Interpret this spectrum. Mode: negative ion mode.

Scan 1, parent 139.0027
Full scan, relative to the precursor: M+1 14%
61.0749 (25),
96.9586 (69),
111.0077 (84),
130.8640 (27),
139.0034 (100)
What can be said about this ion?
Reads as inorganic or metal-containing ion. This scan alone may not settle the call. Confidence 0.78. Retention 23.3 min. CE 21.5.

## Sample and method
Organism: Solanum lycopersicum
Acquired on: Thermo Q Exactive Plus Orbitrap
Method: C30 reversed phase, negative mode
Material: roots
Strain: Moneymaker
Treatment: control (no waterlogging)
Extract: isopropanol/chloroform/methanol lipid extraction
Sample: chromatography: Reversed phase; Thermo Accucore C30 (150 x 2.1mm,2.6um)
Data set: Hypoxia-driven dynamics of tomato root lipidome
